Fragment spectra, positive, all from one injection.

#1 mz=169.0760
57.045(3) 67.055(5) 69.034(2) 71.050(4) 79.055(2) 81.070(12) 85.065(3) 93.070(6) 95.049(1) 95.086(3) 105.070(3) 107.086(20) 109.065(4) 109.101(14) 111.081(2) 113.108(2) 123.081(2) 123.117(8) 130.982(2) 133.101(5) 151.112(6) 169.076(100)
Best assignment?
Small ions: 133.101 C10H13+, 105.070 C8H9+, 93.070 C7H9+. Observed at 323 s.

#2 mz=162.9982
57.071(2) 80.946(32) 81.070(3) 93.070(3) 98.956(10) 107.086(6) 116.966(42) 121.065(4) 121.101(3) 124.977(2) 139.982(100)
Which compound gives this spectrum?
Reads as inorganic or metal-containing ion. Estimated probability 0.80. Observed at 325 s.

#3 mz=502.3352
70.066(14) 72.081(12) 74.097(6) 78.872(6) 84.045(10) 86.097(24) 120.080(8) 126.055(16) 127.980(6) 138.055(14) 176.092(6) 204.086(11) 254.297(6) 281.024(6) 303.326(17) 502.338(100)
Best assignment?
Small ions: 126.055 C6H8NO2+, 86.097 C5H12N+, 84.045 C4H6NO+, 74.097 C4H12N+, 72.081 C4H10N+, 70.066 C4H8N+. Observed at 326 s.

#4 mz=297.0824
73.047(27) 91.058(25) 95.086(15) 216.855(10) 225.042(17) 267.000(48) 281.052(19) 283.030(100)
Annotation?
Reads as iron adduct ion (FeC10H25O4S+). Estimated probability 0.68. Observed at 327 s.

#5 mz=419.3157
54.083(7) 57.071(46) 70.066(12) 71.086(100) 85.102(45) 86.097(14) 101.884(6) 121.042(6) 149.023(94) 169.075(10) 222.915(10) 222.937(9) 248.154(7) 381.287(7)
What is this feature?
Small ions: 86.097 C5H12N+, 85.102 C6H13+, 71.086 C5H11+, 70.066 C4H8N+. Observed at 329 s.

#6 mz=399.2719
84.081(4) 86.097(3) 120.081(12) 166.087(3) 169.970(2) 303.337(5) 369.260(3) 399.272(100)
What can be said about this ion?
Small ions: 166.087 C9H12NO2+, 120.081 C8H10N+, 86.097 C5H12N+, 84.081 C5H10N+. Observed at 333 s.

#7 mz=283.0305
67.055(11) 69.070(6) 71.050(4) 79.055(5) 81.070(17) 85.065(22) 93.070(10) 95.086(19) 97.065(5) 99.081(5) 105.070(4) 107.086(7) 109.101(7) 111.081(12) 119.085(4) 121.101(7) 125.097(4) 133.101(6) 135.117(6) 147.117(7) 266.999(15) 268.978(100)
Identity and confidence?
Reads as inorganic or metal-containing ion. A better scan would help confirm this. Estimated probability 0.78. Observed at 335 s.

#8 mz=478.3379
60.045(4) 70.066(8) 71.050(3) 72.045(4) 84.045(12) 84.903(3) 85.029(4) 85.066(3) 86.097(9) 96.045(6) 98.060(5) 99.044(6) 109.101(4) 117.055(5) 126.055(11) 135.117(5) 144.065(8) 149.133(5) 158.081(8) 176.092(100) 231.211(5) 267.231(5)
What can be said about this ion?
Candidate ion formulas, none certain: C24H48NO8+ (score 0.50, explains 76%). Small ions: 144.065 C6H10NO3+, 135.117 C10H15+, 126.055 C6H8NO2+, 99.044 C5H7O2+, 98.060 C5H8NO+, 96.045 C5H6NO+, 86.097 C5H12N+, 84.045 C4H6NO+. Observed at 335 s.

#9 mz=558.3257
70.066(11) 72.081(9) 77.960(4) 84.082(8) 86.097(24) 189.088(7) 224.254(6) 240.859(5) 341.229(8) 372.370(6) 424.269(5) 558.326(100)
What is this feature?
Small ions: 72.081 C4H10N+, 70.066 C4H8N+. Observed at 335 s.

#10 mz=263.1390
69.070(9) [C5H9+] 81.070(27) [C6H9+] 93.070(10) [C7H9+] 95.086(27) [C7H11+] 107.086(13) [C8H11+] 109.102(14) [C8H13+] 121.101(9) [C9H13+] 123.117(9) [C9H15+] 133.101(7) [C10H13+] 135.117(8) [C10H15+] 147.117(7) [C11H15+] 149.133(7) [C11H17+] 173.107(37) [C11H13N2+ (loss of C3H6O3)] 185.107(42) [C12H13N2+ (loss of C2H6O3)] 187.148(7) 197.107(10) [C13H13N2+ (loss of CH6O3)] 199.123(35) [C13H15N2+ (loss of CH2O2 + H2O)] 201.103(7) [C12H13N2O+ (loss of C2H6O2)] 215.118(7) [C13H15N2O+ (loss of CH4O2)] 227.118(60) [C14H15N2O+ (loss of 2 H2O)] 245.128(43) [C14H17N2O2+ (loss of H2O)] 263.139(100) [precursor]
Best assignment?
Likely formula C14H18N2O3 ([M+H]+, ion C14H19N2O3+). Estimated probability 0.84. Observed at 336 s.

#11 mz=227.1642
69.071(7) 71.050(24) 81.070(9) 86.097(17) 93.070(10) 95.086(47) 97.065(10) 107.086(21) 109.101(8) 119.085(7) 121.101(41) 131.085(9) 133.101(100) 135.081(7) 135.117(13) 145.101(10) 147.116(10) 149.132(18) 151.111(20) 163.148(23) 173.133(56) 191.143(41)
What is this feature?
Losses from the precursor: 2 H2O to 191.143, 3 H2O to 173.133, CH2O2 + H2O to 163.148. Small ions: 163.148 C12H19+, 149.132 C11H17+, 135.117 C10H15+, 121.101 C9H13+, 109.101 C8H13+, 107.086 C8H11+, 97.065 C6H9O+, 95.086 C7H11+, 93.070 C7H9+, 81.070 C6H9+, 71.050 C4H7O+. Observed at 338 s.

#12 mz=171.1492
55.055(9) [C4H7+] 72.045(85) [C3H6NO+ (loss of C6H13N)] 83.086(26) [C6H11+ (loss of C3H8N2O)] 89.071(100) [C3H9N2O+ (loss of C6H10)] 93.070(6) [C7H9+ (loss of C2H10N2O)] 125.042(4) 148.977(3) 153.037(5) 171.149(90) [precursor]
Which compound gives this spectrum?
Likely formula C9H18N2O ([M+H]+, ion C9H19N2O+). Estimated probability 0.90. Observed at 338 s.
Candidates for C9H18N2O [M+H]+, with the chance of each: 0.28 3-Cyclohexyl-1,1-dimethylurea, CN(C)C(=O)NC1CCCCC1 | 0.72 not listed

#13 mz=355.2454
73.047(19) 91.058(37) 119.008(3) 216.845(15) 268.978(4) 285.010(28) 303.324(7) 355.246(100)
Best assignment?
Reads as siloxane background ion. Estimated probability 0.95. Observed at 340 s.

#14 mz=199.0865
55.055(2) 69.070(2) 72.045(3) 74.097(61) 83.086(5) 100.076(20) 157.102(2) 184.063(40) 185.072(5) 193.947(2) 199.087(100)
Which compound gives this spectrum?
Best ion formula, uncertain: C12H11N2O+. Observed at 341 s.

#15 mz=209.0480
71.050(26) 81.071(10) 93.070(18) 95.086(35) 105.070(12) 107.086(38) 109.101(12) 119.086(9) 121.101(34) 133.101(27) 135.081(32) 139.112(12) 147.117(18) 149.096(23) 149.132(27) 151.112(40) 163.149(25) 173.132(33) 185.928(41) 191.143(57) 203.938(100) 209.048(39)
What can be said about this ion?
Reads as inorganic or metal-containing ion. A better scan would help confirm this. Estimated probability 0.78. Observed at 342 s.

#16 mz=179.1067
59.050(9) [C3H7O+] 81.070(7) [C6H9+ (loss of C5H6O2)] 91.054(11) [C7H7+ (loss of C4H8O2)] 93.070(12) [C7H9+ (loss of C4H6O2)] 95.049(4) [C6H7O+ (loss of C5H8O)] 95.086(4) [C7H11+ (loss of C4H4O2)] 105.070(13) [C8H9+ (loss of C3H6O2)] 107.086(26) [C8H11+ (loss of C3H4O2)] 109.101(5) [C8H13+ (loss of C3H2O2)] 119.086(10) [C9H11+ (loss of C2H4O2)] 121.064(6) [C8H9O+ (loss of C3H6O)] 121.101(4) [C9H13+ (loss of C2H2O2)] 123.117(6) [C9H15+ (loss of C2O2)] 133.101(54) [C10H13+ (loss of CH2O2)] 136.100(3) 137.060(5) [C8H9O2+ (loss of C3H6)] 137.105(13) 151.112(3) [C10H15O+ (loss of CO)] 161.096(29) [C11H13O+ (loss of H2O)] 161.132(5) 162.110(10) 179.106(100) [precursor]
Annotation?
Likely formula C11H14O2 ([M+H]+, ion C11H15O2+). Estimated probability 0.74. Observed at 343 s.
Candidates, with the chance of each: 0.19 Loliolide, CC1(C)CC(O)CC2(C)OC(=O)C=C12 as [M+H-H2O]+ | 0.04 4a,7-dimethyl-6,8a-dihydro-5H-chromen-2-one, CC1=CC2OC(=O)C=CC2(C)CC1 as [M+H]+ | 0.77 not listed

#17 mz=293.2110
81.070(15) [C6H9+] 84.045(33) 93.070(14) [C7H9+] 95.086(51) [C7H11+] 107.086(20) [C8H11+] 108.081(23) 109.102(28) [C8H13+] 119.086(21) [C9H11+] 121.102(46) [C9H13+] 130.050(100) 133.101(17) [C10H13+] 135.117(23) [C10H15+] 137.096(58) [C9H13O+] 145.101(14) [C11H13+] 157.101(17) [C12H13+] 159.117(39) [C12H15+] 160.133(13) 161.095(20) [C11H13O+] 177.127(36) [C12H17O+] 199.149(33) [C15H19+ (loss of C3H10O3)] 217.158(18) [C15H21O+ (loss of C3H8O2)] 275.200(15) [C18H27O2+ (loss of H2O)]
Identity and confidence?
Ion formula C18H29O3+; adduct and structure open. Estimated probability 0.99. Observed at 346 s.

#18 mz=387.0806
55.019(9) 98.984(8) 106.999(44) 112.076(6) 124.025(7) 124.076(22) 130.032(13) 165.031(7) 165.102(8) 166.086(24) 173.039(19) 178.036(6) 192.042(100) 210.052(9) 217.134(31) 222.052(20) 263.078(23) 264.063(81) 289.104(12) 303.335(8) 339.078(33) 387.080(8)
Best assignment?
Losses from the precursor: CH4S to 339.078, H3PO4 to 289.104. Small ions: 165.102 C9H13N2O+, 124.076 C7H10NO+, 112.076 C6H10NO+. Observed at 347 s.

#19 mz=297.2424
69.071(71) [C5H9+] 71.050(22) [C4H7O+] 81.070(57) [C6H9+] 93.070(52) [C7H9+] 95.086(62) [C7H11+] 105.070(23) [C8H9+] 107.086(54) [C8H11+] 109.102(42) [C8H13+] 111.117(21) [C8H15+] 119.086(31) [C9H11+] 121.101(100) [C9H13+] 133.101(29) [C10H13+] 135.117(55) [C10H15+] 139.112(28) [C9H15O+] 147.116(23) [C11H15+] 153.128(30) [C10H17O+] 163.148(20) [C12H19+] 175.148(72) 203.179(20) [C15H23+ (loss of C3H10O3)] 243.210(25) 266.998(18) 283.030(51)
Annotation?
Likely formula C18H32O3 ([M+H]+, ion C18H33O3+). Estimated probability 0.70. Observed at 349 s.

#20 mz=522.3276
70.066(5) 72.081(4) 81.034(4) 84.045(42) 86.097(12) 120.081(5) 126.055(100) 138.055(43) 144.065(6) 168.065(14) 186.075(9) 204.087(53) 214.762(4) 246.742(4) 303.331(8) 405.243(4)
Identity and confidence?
Small ions: 144.065 C6H10NO3+, 138.055 C7H8NO2+, 126.055 C6H8NO2+, 120.081 C8H10N+, 86.097 C5H12N+, 84.045 C4H6NO+, 70.066 C4H8N+. Observed at 350 s.

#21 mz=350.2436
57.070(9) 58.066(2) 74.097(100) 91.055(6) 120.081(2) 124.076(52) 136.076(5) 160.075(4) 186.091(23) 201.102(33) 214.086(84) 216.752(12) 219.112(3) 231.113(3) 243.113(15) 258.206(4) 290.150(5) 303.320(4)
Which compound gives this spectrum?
Small ions: 136.076 C8H10NO+, 124.076 C7H10NO+, 91.055 C7H7+, 74.097 C4H12N+. Observed at 351 s.

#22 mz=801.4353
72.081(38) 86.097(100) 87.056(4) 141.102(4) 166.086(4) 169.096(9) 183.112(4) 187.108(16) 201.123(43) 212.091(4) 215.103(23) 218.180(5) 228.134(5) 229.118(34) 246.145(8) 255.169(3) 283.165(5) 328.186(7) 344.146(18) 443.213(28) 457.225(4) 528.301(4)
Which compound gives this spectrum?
Small ions: 86.097 C5H12N+, 72.081 C4H10N+. Observed at 354 s.

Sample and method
Source: Calothrix sp. PCC 6303
Mass spectrometer: Q Exactive HF
Preparation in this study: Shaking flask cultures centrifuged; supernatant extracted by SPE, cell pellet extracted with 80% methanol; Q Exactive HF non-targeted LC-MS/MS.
Setting: shaking flask culture
Extract: solid phase extraction
Material: culture supernatant
Dataset: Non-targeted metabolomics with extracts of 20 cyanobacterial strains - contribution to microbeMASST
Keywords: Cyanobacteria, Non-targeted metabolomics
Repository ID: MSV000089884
